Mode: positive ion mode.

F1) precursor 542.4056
67.0546 / 3093 <C5H7+>
69.0703 / 2900 <C5H9+>
81.0701 / 7793 <C6H9+>
83.0857 / 2771 <C6H11+>
93.0700 / 3184 <C7H9+>
95.0856 / 5171 <C7H11+>
97.1014 / 2749 <C7H13+>
99.0443 / 2690 <C5H7O2+>
107.0857 / 3630 <C8H11+>
109.1013 / 6362 <C8H13+>
121.1013 / 3276
135.1169 / 2573 <C10H15+>
149.0965 / 2876 <C10H13O+>
167.1070 / 4048 <C10H15O2+>
191.1068 / 3442 <C12H15O2+>
209.1175 / 10000 <C12H17O3+>
229.1436 / 2957 <C12H21O4+>
507.3690 / 5820 <C30H51O6+>
Annotation: Ion C30H56NO7+, likely [M+NH4]+ of C30H52O7; structure open. This scan alone may not settle the call. Confidence 0.72. RT = 336 s.
Possible structures for C30H52O7 [M+NH4]+ (probability): 0.09 Cubensic acid, CCC(C)CC(C=C(C)C(O)C(C)C=CC(O)C(C)C=CC(O)C(C)C=C(C)C(O)C(C)C(=O)O)CO | 0.09 C=CC(C=C(O)C(O)C(C)C=CC(O)C(C)CCC(O)C(C)C=C(C)C(O)C(C)C(=O)O)CC(C)CC | 0.82 other

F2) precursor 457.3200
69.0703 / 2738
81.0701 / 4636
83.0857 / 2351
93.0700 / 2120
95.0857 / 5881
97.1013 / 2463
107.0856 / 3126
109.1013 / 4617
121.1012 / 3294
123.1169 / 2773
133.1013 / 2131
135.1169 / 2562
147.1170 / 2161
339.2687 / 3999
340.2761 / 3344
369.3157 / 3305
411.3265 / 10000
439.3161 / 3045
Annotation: Low-mass fragments fit 147.1170 C11H15+, 135.1169 C10H15+, 123.1169 C9H15+, 109.1013 C8H13+, 107.0856 C8H11+, 97.1013 C7H13+, 95.0857 C7H11+, 93.0700 C7H9+, 83.0857 C6H11+, 81.0701 C6H9+, 69.0703 C5H9+. Formula: undetermined. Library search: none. RT = 337 s

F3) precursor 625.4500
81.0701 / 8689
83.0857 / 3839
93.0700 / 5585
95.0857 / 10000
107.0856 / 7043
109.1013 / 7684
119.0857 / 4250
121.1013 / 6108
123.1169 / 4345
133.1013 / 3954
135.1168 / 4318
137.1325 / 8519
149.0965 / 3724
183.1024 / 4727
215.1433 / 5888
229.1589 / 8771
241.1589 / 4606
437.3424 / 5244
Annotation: Low-mass fragments fit 149.0965 C10H13O+, 137.1325 C10H17+, 135.1168 C10H15+, 123.1169 C9H15+, 119.0857 C9H11+, 109.1013 C8H13+, 107.0856 C8H11+, 95.0857 C7H11+, 93.0700 C7H9+, 83.0857 C6H11+, 81.0701 C6H9+. Tentative formulas, best first: C32H65O11+ (95% of fragment height). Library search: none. RT = 337 s

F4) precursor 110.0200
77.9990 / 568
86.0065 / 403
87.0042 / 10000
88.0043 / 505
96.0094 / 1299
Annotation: Likely magnesium adduct ion: MgC2H4N3O+. This scan alone may not settle the call. Confidence 0.90. RT = 337 s

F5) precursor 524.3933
69.0702 / 1364 <C5H9+>
81.0701 / 2339 <C6H9+>
93.0700 / 1390 <C7H9+>
95.0856 / 2915 <C7H11+>
99.0441 / 2656 <C5H7O2+>
107.0856 / 1444 <C8H11+>
109.1013 / 1989 <C8H13+>
121.1013 / 1705
133.1012 / 1710
135.1168 / 1444 <C10H15+>
175.1120 / 1234 <C12H15O+>
183.1381 / 5776 <C11H19O2+>
193.1223 / 1543 <C12H17O2+>
211.1329 / 1243 <C12H19O3+>
233.2265 / 1329 <C17H29+>
251.2371 / 1346 <C17H31O+>
279.2316 / 10000 <C18H31O2+>
297.2422 / 2064 <C18H33O3+>
Annotation: Tentative composition C30H54NO6+. This ion alone may not settle the call. Confidence 0.64. RT = 337 s

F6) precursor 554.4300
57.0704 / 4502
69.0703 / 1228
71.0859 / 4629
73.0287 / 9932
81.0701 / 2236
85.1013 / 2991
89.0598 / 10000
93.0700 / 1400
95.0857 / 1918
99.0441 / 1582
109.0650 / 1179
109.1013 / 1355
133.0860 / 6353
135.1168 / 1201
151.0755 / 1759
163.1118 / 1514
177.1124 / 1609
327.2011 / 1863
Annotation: Low-mass fragments fit 135.1168 C10H15+, 109.1013 C8H13+, 109.0650 C7H9O+, 95.0857 C7H11+, 93.0700 C7H9+, 89.0598 C4H9O2+, 85.1013 C6H13+, 81.0701 C6H9+, 73.0287 C3H5O2+, 71.0859 C5H11+, 69.0703 C5H9+, 57.0704 C4H9+. Formula: undetermined. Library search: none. RT = 338 s

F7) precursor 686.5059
57.0704 / 2666 <C4H9+>
69.0703 / 1019 <C5H9+>
71.0859 / 3049 <C5H11+>
73.0288 / 10000 <C3H5O2+>
81.0701 / 1722 <C6H9+>
83.0857 / 1128 <C6H11+>
85.1013 / 1807 <C6H13+>
89.0598 / 5132 <C4H9O2+>
93.0700 / 1113 <C7H9+>
95.0857 / 1533 <C7H11+>
97.1013 / 1475 <C7H13+>
107.0856 / 1166 <C8H11+>
109.1012 / 1741 <C8H13+>
121.1012 / 1119
125.0963 / 1511 <C8H13O+>
133.0860 / 2805
177.1123 / 980 <C8H17O4+>
227.1280 / 1588 <C12H19O4+>
Annotation: Ion C34H72NO12+, likely [M+NH4]+ of C34H68O12; structure open. This scan alone may not settle the call. Confidence 0.92. RT = 338 s.
Possible structures for C34H68O12 [M+NH4]+ (probability): 0.15 CCCCCCCCCCCCCOCCOCCOCCOCCOCCOCCOCCOCCOCCOCCC(=O)O | 0.11 CCCCCCCCCCCCCOCCOCCOCCOCCOCCOCCOCCOCCOCCOCCOC=O (in silico) | 0.74 other

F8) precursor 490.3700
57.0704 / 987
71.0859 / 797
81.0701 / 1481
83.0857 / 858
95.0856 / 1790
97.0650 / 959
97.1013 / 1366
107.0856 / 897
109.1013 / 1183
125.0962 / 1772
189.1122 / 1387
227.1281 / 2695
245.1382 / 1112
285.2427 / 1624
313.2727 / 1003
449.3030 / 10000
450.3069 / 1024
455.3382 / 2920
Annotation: Low-mass fragments fit 109.1013 C8H13+, 107.0856 C8H11+, 97.1013 C7H13+, 97.0650 C6H9O+, 95.0856 C7H11+, 83.0857 C6H11+, 81.0701 C6H9+, 71.0859 C5H11+, 57.0704 C4H9+. Formula: undetermined. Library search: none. RT = 338 s

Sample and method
Source: Homo sapiens
Mass spectrometer: Q Exactive
Clinical group: healthy
Method: C18 positive ESI, Q Exactive
Material: vagina
Extract: ethanol-water (9:1)
Dataset: Amerindians UrbanizationGradient
